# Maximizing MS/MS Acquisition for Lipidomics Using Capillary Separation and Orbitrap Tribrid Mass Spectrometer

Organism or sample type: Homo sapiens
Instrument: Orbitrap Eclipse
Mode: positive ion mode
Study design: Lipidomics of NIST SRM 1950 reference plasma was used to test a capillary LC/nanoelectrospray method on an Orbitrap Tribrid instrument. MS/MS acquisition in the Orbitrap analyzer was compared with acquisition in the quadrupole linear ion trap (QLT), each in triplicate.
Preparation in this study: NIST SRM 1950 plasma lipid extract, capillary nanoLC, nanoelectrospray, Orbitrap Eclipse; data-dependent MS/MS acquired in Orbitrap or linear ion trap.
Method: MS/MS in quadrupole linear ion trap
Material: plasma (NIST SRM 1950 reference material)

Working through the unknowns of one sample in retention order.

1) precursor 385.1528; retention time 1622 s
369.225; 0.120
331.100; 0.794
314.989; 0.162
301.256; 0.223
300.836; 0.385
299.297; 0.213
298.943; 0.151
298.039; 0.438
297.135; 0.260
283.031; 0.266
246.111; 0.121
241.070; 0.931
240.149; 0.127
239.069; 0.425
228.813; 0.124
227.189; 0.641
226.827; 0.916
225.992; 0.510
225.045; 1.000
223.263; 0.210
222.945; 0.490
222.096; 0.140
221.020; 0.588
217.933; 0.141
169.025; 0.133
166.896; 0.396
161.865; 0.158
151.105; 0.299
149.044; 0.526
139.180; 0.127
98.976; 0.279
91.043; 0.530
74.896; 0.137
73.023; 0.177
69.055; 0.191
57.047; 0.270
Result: No confident formula. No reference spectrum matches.

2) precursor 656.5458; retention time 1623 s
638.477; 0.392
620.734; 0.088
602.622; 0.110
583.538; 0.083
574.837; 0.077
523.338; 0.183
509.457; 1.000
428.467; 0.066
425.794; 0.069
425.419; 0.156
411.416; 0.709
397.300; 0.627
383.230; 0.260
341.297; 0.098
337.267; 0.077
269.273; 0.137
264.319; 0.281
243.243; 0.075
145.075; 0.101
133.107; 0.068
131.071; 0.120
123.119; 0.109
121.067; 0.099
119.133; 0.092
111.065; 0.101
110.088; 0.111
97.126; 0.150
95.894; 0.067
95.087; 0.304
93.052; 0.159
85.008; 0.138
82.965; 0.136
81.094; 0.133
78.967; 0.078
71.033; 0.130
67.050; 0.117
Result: Best ion formula, uncertain: C38H74NO7+.

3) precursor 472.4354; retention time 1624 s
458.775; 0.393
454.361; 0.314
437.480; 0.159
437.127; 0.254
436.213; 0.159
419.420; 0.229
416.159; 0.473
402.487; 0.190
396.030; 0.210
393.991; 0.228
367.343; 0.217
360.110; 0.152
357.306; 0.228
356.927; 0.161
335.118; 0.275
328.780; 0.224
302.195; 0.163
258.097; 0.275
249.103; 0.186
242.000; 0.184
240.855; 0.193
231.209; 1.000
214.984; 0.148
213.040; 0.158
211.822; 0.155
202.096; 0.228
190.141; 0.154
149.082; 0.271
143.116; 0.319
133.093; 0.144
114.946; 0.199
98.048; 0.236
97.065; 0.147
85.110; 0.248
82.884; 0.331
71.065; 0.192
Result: No confident formula. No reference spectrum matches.

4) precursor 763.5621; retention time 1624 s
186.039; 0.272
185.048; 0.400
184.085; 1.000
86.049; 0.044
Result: Best ion formula, uncertain: C45H80O7P+. Another ion of the same compound would help confirm this.

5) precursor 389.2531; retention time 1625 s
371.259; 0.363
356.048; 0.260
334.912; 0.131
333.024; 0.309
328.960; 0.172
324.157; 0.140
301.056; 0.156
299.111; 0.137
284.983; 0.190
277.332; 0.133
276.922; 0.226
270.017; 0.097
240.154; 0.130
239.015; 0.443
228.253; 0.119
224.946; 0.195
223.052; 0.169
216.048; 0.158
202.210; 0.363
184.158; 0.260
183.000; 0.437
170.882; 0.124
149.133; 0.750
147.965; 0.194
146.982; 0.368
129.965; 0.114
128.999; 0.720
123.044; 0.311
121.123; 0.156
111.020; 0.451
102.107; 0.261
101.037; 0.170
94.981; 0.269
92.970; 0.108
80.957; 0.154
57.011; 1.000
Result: No confident formula. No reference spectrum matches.

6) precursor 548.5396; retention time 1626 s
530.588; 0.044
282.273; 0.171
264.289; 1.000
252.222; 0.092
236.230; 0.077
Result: Best ion formula, uncertain: C36H70NO2+. This scan alone may not settle the call. Some main peaks are unassigned, so the spectrum may be mixed.

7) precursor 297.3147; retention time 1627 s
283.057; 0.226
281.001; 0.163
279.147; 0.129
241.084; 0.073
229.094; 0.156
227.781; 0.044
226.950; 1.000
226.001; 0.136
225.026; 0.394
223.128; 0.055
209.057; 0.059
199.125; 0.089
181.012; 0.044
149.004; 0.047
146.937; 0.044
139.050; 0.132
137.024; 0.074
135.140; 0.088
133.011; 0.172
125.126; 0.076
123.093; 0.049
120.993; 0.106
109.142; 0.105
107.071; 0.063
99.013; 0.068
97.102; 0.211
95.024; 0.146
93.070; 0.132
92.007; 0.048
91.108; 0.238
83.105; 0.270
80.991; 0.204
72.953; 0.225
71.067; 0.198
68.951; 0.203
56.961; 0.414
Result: No confident formula. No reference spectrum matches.

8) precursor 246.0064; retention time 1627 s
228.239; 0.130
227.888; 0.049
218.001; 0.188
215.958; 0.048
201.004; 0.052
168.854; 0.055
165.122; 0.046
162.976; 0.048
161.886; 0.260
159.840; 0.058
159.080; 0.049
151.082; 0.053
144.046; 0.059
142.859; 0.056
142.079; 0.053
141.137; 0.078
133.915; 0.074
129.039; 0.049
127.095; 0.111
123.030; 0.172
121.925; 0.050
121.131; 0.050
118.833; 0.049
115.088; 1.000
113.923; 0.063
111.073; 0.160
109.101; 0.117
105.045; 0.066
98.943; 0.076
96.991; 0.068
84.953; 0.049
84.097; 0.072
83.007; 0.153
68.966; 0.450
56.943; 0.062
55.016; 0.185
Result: No confident formula. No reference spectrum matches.

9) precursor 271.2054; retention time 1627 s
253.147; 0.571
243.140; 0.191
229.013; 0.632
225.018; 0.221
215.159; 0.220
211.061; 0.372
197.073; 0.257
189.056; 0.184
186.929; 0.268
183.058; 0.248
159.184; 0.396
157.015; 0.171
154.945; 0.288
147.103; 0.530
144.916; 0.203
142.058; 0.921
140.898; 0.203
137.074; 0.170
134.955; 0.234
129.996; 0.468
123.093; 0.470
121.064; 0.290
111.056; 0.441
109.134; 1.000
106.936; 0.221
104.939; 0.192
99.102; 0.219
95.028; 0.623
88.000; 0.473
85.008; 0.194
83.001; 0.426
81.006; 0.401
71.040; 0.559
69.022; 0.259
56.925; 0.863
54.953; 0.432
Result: No confident formula. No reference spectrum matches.

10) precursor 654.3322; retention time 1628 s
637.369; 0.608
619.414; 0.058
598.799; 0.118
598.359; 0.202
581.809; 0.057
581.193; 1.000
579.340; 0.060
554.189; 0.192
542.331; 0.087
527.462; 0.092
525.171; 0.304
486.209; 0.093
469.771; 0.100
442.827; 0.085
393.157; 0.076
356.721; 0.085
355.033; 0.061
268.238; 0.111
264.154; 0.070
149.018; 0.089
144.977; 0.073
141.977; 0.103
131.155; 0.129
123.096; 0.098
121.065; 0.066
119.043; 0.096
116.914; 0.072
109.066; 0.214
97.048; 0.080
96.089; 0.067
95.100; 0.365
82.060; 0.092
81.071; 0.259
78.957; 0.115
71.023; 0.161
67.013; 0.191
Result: No confident formula. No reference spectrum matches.

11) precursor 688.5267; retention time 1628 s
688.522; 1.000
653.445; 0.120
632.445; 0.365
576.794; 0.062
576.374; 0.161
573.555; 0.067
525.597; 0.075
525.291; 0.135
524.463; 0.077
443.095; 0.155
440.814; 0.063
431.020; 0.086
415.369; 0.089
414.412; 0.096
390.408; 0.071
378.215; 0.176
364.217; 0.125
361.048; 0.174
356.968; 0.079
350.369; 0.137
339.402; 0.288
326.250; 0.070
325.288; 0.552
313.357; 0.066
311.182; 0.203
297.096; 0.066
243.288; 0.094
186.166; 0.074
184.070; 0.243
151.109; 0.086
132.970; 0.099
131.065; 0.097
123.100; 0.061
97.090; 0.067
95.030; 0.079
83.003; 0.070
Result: Best ion formula, uncertain: C38H75NO7P+.

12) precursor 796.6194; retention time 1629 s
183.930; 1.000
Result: Best ion formula, uncertain: C46H87NO7P+. Another ion of the same compound would help confirm this. Some main peaks are unassigned, so the spectrum may be mixed.

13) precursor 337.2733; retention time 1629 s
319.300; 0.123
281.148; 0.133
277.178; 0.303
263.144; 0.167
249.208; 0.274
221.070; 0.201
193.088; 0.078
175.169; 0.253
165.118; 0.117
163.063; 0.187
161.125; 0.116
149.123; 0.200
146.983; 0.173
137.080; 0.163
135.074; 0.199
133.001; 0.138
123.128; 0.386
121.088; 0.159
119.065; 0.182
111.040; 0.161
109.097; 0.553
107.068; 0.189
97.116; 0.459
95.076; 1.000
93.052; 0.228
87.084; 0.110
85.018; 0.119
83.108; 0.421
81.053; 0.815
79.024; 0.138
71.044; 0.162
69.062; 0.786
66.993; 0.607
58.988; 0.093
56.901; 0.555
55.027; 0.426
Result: Best ion formula, uncertain: C21H37O3+. This scan alone may not settle the call. Some main peaks are unassigned, so the spectrum may be mixed.

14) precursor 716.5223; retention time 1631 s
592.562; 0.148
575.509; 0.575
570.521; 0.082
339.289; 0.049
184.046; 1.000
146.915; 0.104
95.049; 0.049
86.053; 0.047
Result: Best ion formula, uncertain: C39H75NO8P+.

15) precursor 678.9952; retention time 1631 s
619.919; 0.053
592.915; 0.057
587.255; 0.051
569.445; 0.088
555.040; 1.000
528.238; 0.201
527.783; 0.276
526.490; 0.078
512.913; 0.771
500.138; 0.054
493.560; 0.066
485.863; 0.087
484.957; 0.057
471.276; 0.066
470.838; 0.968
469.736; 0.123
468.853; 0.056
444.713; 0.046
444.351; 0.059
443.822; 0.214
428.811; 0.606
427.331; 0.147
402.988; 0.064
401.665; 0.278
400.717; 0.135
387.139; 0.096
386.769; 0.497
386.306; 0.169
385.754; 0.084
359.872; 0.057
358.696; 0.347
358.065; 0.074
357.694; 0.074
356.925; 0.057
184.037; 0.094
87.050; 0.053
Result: Reads as inorganic or metal-containing ion.
